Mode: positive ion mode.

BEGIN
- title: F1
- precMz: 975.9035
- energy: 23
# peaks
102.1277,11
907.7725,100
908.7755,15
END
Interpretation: Best ion formula, uncertain: C61H119N2O6+. This ion alone may not settle the call. Much of the strong signal is not assigned to this ion. The spectrum may be mixed. RT = 12.5 min

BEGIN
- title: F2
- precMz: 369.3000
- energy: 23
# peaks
57.0699,13 "C4H9+"
81.0699,9 "C6H9+"
109.1011,7 "C8H13+"
127.1116,25 "C8H15O+"
135.1168,11 "C10H15+"
147.1168,11 "C11H15+"
161.1324,14 "C12H17+"
175.1481,6 "C13H19+ (loss of C9H22O4)"
203.0805,6
203.1793,6
233.2262,6 "C17H29+ (loss of C5H12O4)"
243.2110,7
287.2726,6 "C21H35+ (loss of CH6O4)"
369.3015,100 "C22H41O4+ (precursor)"
END
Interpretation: Best ion formula, uncertain: C22H41O4+. The spectrum may be mixed. RT = 12.5 min

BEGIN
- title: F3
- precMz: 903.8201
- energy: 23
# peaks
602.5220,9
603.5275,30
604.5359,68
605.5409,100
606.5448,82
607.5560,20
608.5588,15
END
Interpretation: The ion is C57H108NO6+. What was isolated is the M+1 isotope of that ion. RT = 12.5 min

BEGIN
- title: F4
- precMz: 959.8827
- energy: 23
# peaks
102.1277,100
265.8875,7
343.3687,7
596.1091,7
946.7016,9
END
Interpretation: The ion is C61H116NO6+. What was isolated is the M+1 isotope of that ion. RT = 12.5 min

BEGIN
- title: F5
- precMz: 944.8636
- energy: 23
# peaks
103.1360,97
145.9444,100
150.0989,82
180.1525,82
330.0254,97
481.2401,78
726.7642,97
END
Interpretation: Best ion formula, uncertain: C60H114NO6+. A better scan would help confirm this. Much of the strong signal is not assigned to this ion. RT = 12.5 min

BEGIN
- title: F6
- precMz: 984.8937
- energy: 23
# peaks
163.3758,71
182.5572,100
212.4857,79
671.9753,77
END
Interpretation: Best ion formula, uncertain: C63H118NO6+. A better scan would help confirm this. Much of the strong signal is not assigned to this ion. RT = 12.5 min

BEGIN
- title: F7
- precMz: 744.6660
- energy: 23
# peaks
85.9931,30
159.9530,26
241.0967,30
369.3511,100 "C27H45+"
END
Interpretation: Tentatively the lipid CE 24:5 (C51H82O2, [M+NH4]+). RT = 12.5 min

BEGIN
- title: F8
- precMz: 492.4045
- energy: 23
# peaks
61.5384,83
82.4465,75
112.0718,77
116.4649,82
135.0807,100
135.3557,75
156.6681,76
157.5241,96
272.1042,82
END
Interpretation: Best ion formula, uncertain: C30H54NO4+. A better scan would help confirm this. Much of the strong signal is not assigned to this ion. RT = 12.4 min

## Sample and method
Organism or sample type: Homo sapiens
Acquired on: Thermo Orbitrap Exploris 240
This injection: material: cultured fibroblast cells; treatment: HCMV infection (TB40/E-GFP); strain: HFF-hTERT fibroblasts; time: 72 hours post infection; sample source: Primary human fibroblast cells (HFF)
Data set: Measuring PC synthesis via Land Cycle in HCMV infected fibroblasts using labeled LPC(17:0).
